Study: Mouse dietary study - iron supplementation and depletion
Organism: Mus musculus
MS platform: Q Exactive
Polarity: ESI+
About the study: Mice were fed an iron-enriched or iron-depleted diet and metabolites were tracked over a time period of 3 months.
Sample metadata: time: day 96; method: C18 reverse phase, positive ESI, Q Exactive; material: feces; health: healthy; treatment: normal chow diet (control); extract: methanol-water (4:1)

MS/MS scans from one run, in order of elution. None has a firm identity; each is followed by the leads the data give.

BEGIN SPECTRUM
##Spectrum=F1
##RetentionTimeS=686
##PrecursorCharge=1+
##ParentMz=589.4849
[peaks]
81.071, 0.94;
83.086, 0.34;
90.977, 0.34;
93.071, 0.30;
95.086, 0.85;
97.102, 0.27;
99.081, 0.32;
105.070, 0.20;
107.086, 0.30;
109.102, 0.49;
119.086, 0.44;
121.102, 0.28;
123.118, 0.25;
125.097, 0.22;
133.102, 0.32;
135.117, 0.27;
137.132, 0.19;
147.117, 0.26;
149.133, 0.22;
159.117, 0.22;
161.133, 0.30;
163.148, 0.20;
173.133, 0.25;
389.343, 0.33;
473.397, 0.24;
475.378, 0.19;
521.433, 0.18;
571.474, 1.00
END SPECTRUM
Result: Tentative composition C37H65O5+. This ion alone may not settle the call. Estimated probability 0.69.
Annotated peaks: 571.474: C37H63O4+; 475.378: C30H51O4+; 389.343: C26H45O2+; 173.133: C13H17+; 163.148: C12H19+; 161.133: C12H17+; 159.117: C12H15+; 149.133: C11H17+; 147.117: C11H15+; 137.132: C10H17+; 135.117: C10H15+; 133.102: C10H13+; 125.097: C8H13O+; 123.118: C9H15+; 121.102: C9H13+; 119.086: C9H11+; 109.102: C8H13+; 107.086: C8H11+; 105.070: C8H9+; 99.081: C6H11O+; 97.102: C7H13+; 95.086: C7H11+; 93.071: C7H9+; 83.086: C6H11+; 81.071: C6H9+

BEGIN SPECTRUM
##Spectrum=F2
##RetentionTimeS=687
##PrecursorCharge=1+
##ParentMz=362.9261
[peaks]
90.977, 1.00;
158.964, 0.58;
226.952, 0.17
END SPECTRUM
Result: Reads as salt cluster ion (C5H5O10Na6+). Estimated probability 0.94.

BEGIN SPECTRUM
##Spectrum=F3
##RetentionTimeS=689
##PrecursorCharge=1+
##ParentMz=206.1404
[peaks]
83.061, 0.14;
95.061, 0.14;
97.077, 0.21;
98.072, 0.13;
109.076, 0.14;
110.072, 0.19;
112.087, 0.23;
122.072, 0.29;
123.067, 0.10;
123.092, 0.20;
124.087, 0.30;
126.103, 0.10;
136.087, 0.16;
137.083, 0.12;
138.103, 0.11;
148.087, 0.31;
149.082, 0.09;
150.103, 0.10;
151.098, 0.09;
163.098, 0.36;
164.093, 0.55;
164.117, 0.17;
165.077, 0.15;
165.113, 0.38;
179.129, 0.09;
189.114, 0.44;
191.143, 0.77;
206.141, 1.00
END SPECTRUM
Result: The ion is C10H16N5+. Estimated probability 0.97.
Annotated peaks: 206.141: precursor; 189.114: C10H13N4+; 179.129: C9H15N4+; 165.113: C8H13N4+; 164.093: C7H10N5+; 163.098: C8H11N4+; 151.098: C7H11N4+; 150.103: C8H12N3+; 149.082: C7H9N4+; 148.087: C8H10N3+; 138.103: C7H12N3+; 137.083: C6H9N4+; 136.087: C7H10N3+; 126.103: C6H12N3+; 124.087: C6H10N3+; 123.092: C7H11N2+; 123.067: C5H7N4+; 122.072: C6H8N3+; 112.087: C5H10N3+; 110.072: C5H8N3+; 109.076: C6H9N2+; 98.072: C4H8N3+; 97.077: C5H9N2+; 95.061: C5H7N2+; 83.061: C4H7N2+

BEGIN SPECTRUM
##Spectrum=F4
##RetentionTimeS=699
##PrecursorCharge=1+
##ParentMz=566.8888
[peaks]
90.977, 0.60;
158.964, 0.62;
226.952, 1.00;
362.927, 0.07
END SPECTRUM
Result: Likely inorganic or metal-containing ion. Estimated probability 0.80.

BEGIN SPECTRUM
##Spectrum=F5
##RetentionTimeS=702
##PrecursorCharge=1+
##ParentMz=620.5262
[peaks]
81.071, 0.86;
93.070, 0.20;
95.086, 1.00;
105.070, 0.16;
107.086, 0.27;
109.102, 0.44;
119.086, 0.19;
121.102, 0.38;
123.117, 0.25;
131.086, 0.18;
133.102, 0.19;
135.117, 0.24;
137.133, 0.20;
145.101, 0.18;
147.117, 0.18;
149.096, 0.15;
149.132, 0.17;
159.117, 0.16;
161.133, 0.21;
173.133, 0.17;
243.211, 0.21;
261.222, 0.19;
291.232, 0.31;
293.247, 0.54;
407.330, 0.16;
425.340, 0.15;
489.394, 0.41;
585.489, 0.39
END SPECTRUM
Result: Tentative composition C38H70NO5+.
Annotated peaks: 585.489: C38H65O4+; 489.394: C31H53O4+; 293.247: C19H33O2+; 291.232: C19H31O2+; 261.222: C18H29O+; 243.211: C18H27+; 173.133: C13H17+; 161.133: C12H17+; 159.117: C12H15+; 149.132: C11H17+; 149.096: C10H13O+; 147.117: C11H15+; 145.101: C11H13+; 137.133: C10H17+; 135.117: C10H15+; 133.102: C10H13+; 131.086: C10H11+; 123.117: C9H15+; 121.102: C9H13+; 119.086: C9H11+; 109.102: C8H13+; 107.086: C8H11+; 105.070: C8H9+; 95.086: C7H11+; 93.070: C7H9+; 81.071: C6H9+

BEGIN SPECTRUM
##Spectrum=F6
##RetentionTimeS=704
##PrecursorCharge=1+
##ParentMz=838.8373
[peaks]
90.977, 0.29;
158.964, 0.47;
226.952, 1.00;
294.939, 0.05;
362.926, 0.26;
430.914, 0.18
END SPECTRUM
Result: Reads as salt cluster ion (C12H8O20F6Na11+). A better scan would help confirm this. Estimated probability 0.88.

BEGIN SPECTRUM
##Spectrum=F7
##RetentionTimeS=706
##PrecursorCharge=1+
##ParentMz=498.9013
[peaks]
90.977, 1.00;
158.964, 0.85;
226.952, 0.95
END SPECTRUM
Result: Reads as salt cluster ion (C7H3O10F6Na6+). Estimated probability 0.96.

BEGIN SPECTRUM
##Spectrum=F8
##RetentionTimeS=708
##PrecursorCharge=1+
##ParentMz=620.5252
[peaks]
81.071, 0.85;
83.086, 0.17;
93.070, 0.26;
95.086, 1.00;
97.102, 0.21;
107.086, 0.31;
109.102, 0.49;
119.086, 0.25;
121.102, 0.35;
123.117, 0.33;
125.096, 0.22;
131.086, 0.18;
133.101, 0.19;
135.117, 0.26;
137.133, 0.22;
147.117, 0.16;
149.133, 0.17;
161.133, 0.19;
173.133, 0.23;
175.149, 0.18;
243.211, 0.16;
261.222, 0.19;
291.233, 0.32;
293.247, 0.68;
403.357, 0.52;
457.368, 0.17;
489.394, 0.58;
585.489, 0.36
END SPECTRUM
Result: Tentative composition C38H70NO5+.
Annotated peaks: 585.489: C38H65O4+; 489.394: C31H53O4+; 403.357: C27H47O2+; 293.247: C19H33O2+; 291.233: C19H31O2+; 261.222: C18H29O+; 243.211: C18H27+; 175.149: C13H19+; 173.133: C13H17+; 161.133: C12H17+; 149.133: C11H17+; 147.117: C11H15+; 137.133: C10H17+; 135.117: C10H15+; 133.101: C10H13+; 131.086: C10H11+; 125.096: C8H13O+; 123.117: C9H15+; 121.102: C9H13+; 119.086: C9H11+; 109.102: C8H13+; 107.086: C8H11+; 97.102: C7H13+; 95.086: C7H11+; 93.070: C7H9+; 83.086: C6H11+; 81.071: C6H9+

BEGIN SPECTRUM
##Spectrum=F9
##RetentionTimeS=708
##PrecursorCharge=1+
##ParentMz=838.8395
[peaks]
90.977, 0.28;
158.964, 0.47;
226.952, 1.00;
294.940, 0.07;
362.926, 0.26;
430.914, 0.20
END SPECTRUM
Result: Reads as salt cluster ion (C12H8O20F6Na11+). A better scan would help confirm this. Estimated probability 0.88.

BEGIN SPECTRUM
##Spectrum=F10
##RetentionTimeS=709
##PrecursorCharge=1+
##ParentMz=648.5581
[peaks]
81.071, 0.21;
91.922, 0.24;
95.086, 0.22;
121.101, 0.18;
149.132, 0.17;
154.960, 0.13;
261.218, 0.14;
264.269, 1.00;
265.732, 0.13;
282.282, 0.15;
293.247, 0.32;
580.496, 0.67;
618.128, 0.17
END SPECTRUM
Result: Tentative composition C40H74NO5+. Estimated probability 0.76.
Annotated peaks: 580.496: C35H66NO5+; 293.247: C19H33O2+; 264.269: C18H34N+; 149.132: C11H17+; 121.101: C9H13+; 95.086: C7H11+; 81.071: C6H9+

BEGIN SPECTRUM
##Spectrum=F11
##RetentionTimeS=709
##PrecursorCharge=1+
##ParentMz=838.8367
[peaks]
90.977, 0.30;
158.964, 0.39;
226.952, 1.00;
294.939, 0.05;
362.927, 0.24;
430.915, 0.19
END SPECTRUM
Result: Reads as salt cluster ion (C12H8O20F6Na11+). A better scan would help confirm this. Estimated probability 0.88.

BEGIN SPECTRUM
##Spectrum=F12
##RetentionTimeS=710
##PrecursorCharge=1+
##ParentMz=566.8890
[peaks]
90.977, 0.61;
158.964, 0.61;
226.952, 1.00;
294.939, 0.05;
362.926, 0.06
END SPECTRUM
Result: Likely inorganic or metal-containing ion. Estimated probability 0.80.

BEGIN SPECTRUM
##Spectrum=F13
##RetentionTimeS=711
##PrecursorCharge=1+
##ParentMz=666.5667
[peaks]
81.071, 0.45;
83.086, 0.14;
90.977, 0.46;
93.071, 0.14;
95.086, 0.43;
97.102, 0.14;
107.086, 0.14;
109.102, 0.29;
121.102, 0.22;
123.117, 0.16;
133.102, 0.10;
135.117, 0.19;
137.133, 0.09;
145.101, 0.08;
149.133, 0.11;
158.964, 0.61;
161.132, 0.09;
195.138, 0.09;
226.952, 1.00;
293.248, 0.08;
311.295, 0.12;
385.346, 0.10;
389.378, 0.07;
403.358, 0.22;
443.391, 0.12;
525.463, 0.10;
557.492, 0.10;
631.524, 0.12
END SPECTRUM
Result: Tentative composition C40H76NO6+. Estimated probability 0.69.
Annotated peaks: 403.358: C27H47O2+; 389.378: C27H49O+; 311.295: C20H39O2+; 293.248: C19H33O2+; 195.138: C12H19O2+; 161.132: C12H17+; 149.133: C11H17+; 145.101: C11H13+; 137.133: C10H17+; 135.117: C10H15+; 133.102: C10H13+; 123.117: C9H15+; 121.102: C9H13+; 109.102: C8H13+; 107.086: C8H11+; 97.102: C7H13+; 95.086: C7H11+; 93.071: C7H9+; 83.086: C6H11+; 81.071: C6H9+

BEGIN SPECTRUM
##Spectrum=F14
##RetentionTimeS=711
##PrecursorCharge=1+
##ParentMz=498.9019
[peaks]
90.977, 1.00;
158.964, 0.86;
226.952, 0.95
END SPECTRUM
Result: Reads as salt cluster ion (C7H3O10F6Na6+). Estimated probability 0.96.

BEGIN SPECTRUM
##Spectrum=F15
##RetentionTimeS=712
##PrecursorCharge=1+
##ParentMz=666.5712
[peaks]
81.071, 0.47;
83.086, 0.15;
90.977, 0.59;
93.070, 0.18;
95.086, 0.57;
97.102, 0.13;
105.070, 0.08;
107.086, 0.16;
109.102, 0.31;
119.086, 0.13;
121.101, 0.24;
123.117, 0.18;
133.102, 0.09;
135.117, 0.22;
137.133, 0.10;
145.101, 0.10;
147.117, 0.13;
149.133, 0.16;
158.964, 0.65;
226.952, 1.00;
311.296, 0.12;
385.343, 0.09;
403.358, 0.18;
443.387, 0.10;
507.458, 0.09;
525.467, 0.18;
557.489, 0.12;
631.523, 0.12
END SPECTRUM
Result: Tentative composition C40H76NO6+. Estimated probability 0.69.
Annotated peaks: 403.358: C27H47O2+; 311.296: C20H39O2+; 149.133: C11H17+; 147.117: C11H15+; 145.101: C11H13+; 137.133: C10H17+; 135.117: C10H15+; 133.102: C10H13+; 123.117: C9H15+; 121.101: C9H13+; 119.086: C9H11+; 109.102: C8H13+; 107.086: C8H11+; 105.070: C8H9+; 97.102: C7H13+; 95.086: C7H11+; 93.070: C7H9+; 83.086: C6H11+; 81.071: C6H9+
